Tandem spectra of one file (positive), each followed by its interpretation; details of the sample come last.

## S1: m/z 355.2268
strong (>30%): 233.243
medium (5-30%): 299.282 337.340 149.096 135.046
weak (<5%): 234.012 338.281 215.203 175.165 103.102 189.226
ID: Ion formula C23H31O3+; adduct and structure open. This scan alone may not settle the call. Much of the strong signal is not assigned to this ion. Eluted at 20.6 min.

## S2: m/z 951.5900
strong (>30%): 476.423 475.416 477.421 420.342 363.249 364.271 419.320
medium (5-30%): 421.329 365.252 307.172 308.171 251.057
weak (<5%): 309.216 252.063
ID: Ion formula probably C56H87O8P2+. What was isolated is the M+2 isotope of that ion. Confidence 0.61. Eluted at 20.4 min.

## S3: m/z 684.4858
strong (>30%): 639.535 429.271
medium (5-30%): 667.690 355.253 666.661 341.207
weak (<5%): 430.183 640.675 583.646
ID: Reads as siloxane background ion. This scan alone may not settle the call. Confidence 0.93. Eluted at 20.3 min.

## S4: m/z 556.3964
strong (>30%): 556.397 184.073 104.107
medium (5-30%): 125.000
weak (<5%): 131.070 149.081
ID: Small ions: 104.107 C5H14NO+. Ranked ion formulas (unconfirmed): C27H59NO8P+ (100% of fragment height). Eluted at 20.5 min.

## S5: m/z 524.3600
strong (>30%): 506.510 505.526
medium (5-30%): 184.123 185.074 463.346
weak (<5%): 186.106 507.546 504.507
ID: Ion formula probably C26H53NO7P+. What was isolated is the M+2 isotope of that ion. Eluted at 20.6 min.

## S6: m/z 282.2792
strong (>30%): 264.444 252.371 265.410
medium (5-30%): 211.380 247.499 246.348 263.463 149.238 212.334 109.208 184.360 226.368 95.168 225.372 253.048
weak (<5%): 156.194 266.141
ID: Ion formula C18H36NO+; adduct and structure open. Much of the strong signal is not assigned to this ion. Eluted at 20.1 min.

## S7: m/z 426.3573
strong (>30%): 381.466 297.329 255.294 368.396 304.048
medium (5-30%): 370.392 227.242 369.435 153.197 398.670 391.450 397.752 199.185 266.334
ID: Ion formula probably C25H48NO4+. This scan alone may not settle the call. Eluted at 20.7 min.

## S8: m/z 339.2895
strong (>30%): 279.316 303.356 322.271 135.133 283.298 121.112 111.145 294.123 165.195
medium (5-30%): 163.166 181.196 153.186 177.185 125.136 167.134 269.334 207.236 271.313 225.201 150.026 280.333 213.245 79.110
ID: Ion formula C21H39O3+; adduct and structure open. This scan alone may not settle the call. Much of the strong signal is not assigned to this ion. Eluted at 20.6 min.

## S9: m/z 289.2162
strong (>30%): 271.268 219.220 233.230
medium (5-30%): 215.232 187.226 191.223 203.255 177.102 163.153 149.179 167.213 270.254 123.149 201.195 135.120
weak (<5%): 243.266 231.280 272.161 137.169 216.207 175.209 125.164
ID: Ion formula C19H29O2+; adduct and structure open. This scan alone may not settle the call. Much of the strong signal is not assigned to this ion. Eluted at 20.2 min.

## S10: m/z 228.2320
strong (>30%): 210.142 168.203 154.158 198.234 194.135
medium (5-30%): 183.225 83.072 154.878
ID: Ion C14H30NO+, likely [M+H]+ of C14H29NO; structure open. Much of the strong signal is not assigned to this ion. Eluted at 20.4 min.

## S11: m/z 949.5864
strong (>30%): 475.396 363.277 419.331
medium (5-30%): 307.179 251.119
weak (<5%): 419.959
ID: Ion formula probably C56H87O8P2+. This scan alone may not settle the call. Confidence 0.73. Eluted at 20.3 min.
Chance of each structure for C28H43O4P [2M+H]+: bis(2,4-ditert-butylphenyl) hydrogen phosphate, CC(C)(C)c1ccc(OP(=O)(O)Oc2ccc(C(C)(C)C)cc2C(C)(C)C)c(C(C)(C)C)c1: 29% | bis(2,6-ditert-butylphenyl) hydrogen phosphate, CC(C)(C)c1cccc(C(C)(C)C)c1OP(=O)(O)Oc1c(C(C)(C)C)cccc1C(C)(C)C: 3% | none of these: 68%

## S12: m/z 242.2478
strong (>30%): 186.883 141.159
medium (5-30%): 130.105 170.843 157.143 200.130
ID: Ion formula probably C15H32NO+. This scan alone may not settle the call. Much of the strong signal is not assigned to this ion. Eluted at 20.6 min.

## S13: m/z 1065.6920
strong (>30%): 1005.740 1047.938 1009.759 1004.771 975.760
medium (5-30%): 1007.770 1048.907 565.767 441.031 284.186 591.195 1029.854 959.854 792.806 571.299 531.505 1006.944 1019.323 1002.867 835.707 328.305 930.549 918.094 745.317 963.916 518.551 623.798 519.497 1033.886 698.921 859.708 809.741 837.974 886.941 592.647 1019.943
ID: Ion formula probably C52H104N2NaO14P2+. This ion alone may not settle the call. Much of the strong signal is not assigned to this ion. Eluted at 20.4 min.

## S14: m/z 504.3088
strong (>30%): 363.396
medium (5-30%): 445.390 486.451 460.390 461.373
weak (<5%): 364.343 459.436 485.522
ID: Ion formula C25H47NO7P+; adduct and structure open. This scan alone may not settle the call. Much of the strong signal is not assigned to this ion. Eluted at 20.6 min.

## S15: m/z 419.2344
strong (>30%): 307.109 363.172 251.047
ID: Tentatively CC(C)(C)c1ccc(OP(=O)(O)Oc2ccccc2C(C)(C)C)c(C(C)(C)C)c1 or a related isomer (C24H35O4P, [M+H]+). Class: Organic phosphoric acids and derivatives. Confidence 0.50. Eluted at 20.4 min.
Chance of each structure for C24H35O4P [M+H]+: CC(C)(C)c1ccc(OP(=O)(O)Oc2ccccc2C(C)(C)C)c(C(C)(C)C)c1: 11% | CC(C)(C)c1ccc(OP(=O)(O)Oc2ccc(C(C)(C)C)cc2C(C)(C)C)cc1 (in silico): 5% | none of these: 84%
Peak formulas, by exact mass: m/z 251.047 C12H12O4P+ loss of C12H24 | m/z 307.109 C16H20O4P+ loss of C8H16 | m/z 363.172 C20H28O4P+ loss of C4H8

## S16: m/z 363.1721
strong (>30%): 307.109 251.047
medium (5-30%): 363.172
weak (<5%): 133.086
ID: Ion C20H28O4P+, likely [M+H]+ of C20H27O4P; structure open. Class: Organic phosphoric acids and derivatives. Confidence 0.72. Eluted at 20.5 min.
Chance of each structure for C20H27O4P [M+H]+: bis(4-tert-butylphenyl) hydrogen phosphate, CC(C)(C)c1ccc(OP(=O)(O)Oc2ccc(C(C)(C)C)cc2)cc1: 28% | bis(2-tert-butylphenyl) hydrogen phosphate, CC(C)(C)c1ccccc1OP(=O)(O)Oc1ccccc1C(C)(C)C: 8% | none of these: 64%
Peak formulas, by exact mass: m/z 251.047 C12H12O4P+ loss of C8H16 | m/z 307.109 C16H20O4P+ loss of C4H8 | m/z 363.172 C20H28O4P+ (precursor)

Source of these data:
Organism: Homo sapiens
Acquired on: LTQ Orbitrap Velos
Material: primary human airway epithelial cells
Treatment: mock infection
Method: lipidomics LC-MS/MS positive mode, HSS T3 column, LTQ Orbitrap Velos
Time: 24 h
Dataset: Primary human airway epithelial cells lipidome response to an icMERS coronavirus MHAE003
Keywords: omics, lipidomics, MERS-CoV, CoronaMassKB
